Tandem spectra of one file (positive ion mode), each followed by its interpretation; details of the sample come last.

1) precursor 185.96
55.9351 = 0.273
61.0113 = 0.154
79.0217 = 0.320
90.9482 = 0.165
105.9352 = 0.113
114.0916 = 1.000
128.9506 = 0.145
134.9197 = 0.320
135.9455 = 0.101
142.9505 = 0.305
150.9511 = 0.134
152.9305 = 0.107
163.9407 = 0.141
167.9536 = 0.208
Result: Reads as inorganic or metal-containing ion. (p = 0.80). Eluted at 65 s.

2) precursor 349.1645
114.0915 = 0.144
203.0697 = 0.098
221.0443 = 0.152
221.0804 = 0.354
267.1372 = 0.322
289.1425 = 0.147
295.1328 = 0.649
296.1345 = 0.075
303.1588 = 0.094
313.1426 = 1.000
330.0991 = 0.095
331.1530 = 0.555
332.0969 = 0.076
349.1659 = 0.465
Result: Small ions: 114.0915 C6H12NO+. Eluted at 108 s.

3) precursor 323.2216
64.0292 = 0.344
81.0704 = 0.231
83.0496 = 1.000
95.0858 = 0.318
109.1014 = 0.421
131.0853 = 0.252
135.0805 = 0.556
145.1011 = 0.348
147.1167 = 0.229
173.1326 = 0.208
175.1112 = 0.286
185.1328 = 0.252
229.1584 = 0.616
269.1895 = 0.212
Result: Small ions: 135.0805 C9H11O+, 109.1014 C8H13+, 83.0496 C5H7O+. Eluted at 120 s.

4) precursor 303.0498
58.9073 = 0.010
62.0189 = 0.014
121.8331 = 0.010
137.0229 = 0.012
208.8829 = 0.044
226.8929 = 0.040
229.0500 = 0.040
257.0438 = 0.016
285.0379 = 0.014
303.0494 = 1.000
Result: Unassigned. Eluted at 134 s.

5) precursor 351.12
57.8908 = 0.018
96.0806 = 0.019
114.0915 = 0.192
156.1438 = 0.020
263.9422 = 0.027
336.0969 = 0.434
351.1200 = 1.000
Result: Small ions: 114.0915 C6H12NO+. Eluted at 134 s.

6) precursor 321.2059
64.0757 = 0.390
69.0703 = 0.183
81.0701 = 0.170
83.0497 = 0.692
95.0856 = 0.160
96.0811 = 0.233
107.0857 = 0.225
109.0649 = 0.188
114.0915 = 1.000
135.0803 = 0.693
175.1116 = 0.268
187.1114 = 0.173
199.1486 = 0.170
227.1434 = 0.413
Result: Small ions: 114.0915 C6H12NO+, 96.0811 C6H10N+, 83.0497 C5H7O+. Eluted at 156 s.

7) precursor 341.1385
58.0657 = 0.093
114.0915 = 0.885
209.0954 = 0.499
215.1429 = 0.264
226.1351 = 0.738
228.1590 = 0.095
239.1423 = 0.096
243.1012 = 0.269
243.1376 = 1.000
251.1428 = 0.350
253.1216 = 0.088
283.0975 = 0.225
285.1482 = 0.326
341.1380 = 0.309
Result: Small ions: 114.0915 C6H12NO+, 58.0657 C3H8N+. Eluted at 177 s.

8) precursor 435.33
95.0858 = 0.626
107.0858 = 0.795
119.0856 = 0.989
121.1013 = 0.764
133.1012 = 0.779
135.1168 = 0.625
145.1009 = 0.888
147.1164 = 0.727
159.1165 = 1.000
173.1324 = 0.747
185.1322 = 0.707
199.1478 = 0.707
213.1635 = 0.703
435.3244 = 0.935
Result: Small ions: 159.1165 C12H15+, 145.1009 C11H13+, 119.0856 C9H11+. Eluted at 179 s.

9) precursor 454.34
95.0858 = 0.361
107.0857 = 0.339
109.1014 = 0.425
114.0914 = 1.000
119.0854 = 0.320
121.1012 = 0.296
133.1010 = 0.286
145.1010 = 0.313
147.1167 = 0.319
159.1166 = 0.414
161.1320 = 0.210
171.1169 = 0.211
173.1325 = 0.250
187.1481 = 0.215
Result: Small ions: 159.1166 C12H15+, 114.0914 C6H12NO+, 109.1014 C8H13+. Eluted at 179 s.

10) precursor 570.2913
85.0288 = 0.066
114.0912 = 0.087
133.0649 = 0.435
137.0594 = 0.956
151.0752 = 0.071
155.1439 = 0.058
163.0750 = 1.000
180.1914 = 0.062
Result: Small ions: 114.0912 C6H12NO+, 85.0288 C4H5O2+. Eluted at 196 s.

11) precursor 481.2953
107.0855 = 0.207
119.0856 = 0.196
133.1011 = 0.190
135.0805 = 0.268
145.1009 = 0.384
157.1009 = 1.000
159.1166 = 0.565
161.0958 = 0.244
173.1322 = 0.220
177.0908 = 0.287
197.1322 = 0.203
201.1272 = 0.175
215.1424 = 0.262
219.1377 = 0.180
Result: Small ions: 159.1166 C12H15+, 157.1009 C12H13+, 145.1009 C11H13+. Eluted at 198 s.

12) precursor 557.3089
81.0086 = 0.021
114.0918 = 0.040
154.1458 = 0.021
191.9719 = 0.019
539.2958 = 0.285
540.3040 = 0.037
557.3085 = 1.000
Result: Small ions: 114.0918 C6H12NO+. Eluted at 198 s.

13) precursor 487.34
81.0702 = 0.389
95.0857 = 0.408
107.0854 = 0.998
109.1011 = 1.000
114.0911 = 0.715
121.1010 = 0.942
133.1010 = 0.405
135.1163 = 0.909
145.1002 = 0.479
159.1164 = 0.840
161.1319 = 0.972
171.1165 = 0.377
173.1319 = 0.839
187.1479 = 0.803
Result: Small ions: 159.1164 C12H15+, 109.1011 C8H13+, 107.0854 C8H11+. Eluted at 204 s.

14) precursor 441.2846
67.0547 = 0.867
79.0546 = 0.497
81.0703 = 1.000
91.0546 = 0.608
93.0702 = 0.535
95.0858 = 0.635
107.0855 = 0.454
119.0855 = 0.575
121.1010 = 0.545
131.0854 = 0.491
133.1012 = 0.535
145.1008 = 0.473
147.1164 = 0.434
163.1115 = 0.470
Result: Small ions: 95.0858 C7H11+, 81.0703 C6H9+, 67.0547 C5H7+. Eluted at 208 s.

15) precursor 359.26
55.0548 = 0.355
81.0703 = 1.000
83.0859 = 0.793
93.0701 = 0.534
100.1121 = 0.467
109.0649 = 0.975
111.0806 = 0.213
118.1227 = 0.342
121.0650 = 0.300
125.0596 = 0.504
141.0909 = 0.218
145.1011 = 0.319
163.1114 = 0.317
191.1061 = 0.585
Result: Small ions: 109.0649 C7H9O+, 83.0859 C6H11+, 81.0703 C6H9+. Eluted at 208 s.

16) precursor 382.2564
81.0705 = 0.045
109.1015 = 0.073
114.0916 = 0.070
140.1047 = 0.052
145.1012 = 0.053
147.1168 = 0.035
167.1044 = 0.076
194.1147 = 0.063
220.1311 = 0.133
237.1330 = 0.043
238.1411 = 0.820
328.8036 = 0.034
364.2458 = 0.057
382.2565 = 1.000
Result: Small ions: 145.1012 C11H13+, 114.0916 C6H12NO+, 109.1015 C8H13+. Eluted at 225 s.

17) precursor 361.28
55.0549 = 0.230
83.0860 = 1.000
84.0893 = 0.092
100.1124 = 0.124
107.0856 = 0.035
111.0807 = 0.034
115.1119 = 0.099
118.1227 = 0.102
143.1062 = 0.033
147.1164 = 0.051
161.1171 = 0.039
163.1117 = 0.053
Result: Small ions: 100.1124 C6H14N+, 83.0860 C6H11+, 55.0549 C4H7+. Eluted at 225 s.

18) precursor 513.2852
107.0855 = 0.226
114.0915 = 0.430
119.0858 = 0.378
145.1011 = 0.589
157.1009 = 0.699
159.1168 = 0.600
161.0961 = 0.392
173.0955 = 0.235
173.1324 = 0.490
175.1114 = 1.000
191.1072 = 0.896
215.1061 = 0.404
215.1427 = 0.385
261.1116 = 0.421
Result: Small ions: 159.1168 C12H15+, 157.1009 C12H13+, 145.1011 C11H13+. Eluted at 229 s.

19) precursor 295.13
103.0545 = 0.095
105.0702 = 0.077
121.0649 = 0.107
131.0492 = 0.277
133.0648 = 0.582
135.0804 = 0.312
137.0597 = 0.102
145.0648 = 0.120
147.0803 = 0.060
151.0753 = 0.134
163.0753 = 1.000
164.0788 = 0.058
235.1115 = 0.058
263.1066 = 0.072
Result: Small ions: 135.0804 C9H11O+, 121.0649 C8H9O+, 103.0545 C8H7+. Eluted at 255 s.

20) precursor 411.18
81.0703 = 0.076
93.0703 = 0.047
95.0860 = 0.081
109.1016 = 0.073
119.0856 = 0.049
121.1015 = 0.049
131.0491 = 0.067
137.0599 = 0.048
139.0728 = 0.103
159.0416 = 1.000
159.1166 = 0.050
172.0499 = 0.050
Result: Small ions: 109.1016 C8H13+, 95.0860 C7H11+, 81.0703 C6H9+. Eluted at 256 s.

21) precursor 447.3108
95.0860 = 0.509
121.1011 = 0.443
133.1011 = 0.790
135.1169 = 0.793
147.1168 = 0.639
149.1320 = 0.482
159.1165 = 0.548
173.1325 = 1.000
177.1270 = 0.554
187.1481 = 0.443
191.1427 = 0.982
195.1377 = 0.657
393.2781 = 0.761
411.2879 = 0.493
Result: Small ions: 173.1325 C13H17+, 159.1165 C12H15+, 95.0860 C7H11+. Eluted at 258 s.

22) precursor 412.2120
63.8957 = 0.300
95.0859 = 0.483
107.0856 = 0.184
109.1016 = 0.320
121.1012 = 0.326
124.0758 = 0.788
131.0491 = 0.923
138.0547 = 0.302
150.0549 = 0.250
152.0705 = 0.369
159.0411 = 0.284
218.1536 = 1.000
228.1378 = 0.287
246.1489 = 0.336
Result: Small ions: 152.0705 C8H10NO2+, 124.0758 C7H10NO+, 95.0859 C7H11+. Eluted at 261 s.

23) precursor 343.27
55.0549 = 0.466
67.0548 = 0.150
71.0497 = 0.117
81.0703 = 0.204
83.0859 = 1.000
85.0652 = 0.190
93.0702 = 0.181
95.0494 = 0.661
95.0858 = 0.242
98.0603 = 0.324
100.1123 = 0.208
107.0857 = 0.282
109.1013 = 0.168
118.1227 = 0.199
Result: Small ions: 95.0494 C6H7O+, 83.0859 C6H11+, 55.0549 C4H7+. Eluted at 272 s.

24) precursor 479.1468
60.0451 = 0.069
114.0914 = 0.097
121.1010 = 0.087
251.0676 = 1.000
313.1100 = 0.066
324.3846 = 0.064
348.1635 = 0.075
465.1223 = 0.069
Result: Small ions: 114.0914 C6H12NO+, 60.0451 C2H6NO+. Eluted at 274 s.

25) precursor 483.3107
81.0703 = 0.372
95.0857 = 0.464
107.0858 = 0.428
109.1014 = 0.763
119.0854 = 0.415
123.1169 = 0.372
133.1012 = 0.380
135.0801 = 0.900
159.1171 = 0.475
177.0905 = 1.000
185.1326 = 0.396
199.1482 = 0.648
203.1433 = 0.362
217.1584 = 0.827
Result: Small ions: 159.1171 C12H15+, 109.1014 C8H13+, 95.0857 C7H11+. Eluted at 276 s.

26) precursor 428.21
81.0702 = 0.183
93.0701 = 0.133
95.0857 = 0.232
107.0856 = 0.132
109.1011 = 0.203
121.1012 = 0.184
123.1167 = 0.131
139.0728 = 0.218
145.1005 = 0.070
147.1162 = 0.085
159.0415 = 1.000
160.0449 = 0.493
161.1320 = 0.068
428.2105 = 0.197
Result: Small ions: 109.1011 C8H13+, 95.0857 C7H11+, 81.0702 C6H9+. Eluted at 283 s.

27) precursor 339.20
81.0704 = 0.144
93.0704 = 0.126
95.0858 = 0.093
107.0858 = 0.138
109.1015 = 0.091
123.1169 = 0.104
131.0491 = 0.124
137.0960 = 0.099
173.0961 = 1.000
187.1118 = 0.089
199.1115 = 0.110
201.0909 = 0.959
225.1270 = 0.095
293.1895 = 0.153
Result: Small ions: 107.0858 C8H11+, 93.0704 C7H9+, 81.0704 C6H9+. Eluted at 286 s.

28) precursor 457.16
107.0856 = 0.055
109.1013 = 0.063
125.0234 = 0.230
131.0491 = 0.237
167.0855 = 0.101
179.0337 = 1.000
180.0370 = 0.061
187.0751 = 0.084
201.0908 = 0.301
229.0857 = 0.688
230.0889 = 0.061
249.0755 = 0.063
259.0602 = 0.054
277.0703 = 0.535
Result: Possibly a dimer of the ion at 229.0857. Small ions: 125.0234 C6H5O3+, 109.1013 C8H13+, 107.0856 C8H11+. Eluted at 294 s.

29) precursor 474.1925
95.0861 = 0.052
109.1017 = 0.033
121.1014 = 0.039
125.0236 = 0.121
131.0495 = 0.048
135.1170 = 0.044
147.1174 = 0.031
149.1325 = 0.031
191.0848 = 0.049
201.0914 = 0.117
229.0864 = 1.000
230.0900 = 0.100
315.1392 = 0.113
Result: Small ions: 125.0236 C6H5O3+, 95.0861 C7H11+. Eluted at 298 s.

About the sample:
Organism: Euphorbiaceae
Mass spectrometer: Q-Exactive Plus
Preparation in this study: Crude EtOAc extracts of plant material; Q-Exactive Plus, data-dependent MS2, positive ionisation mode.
Material: plant crude extract
Setting: New Caledonia
Method: Q-Exactive Plus, ddMS2, positive mode
Extract: ethyl acetate
Project: New Caledonian Euphorbiaceae part1
Accession: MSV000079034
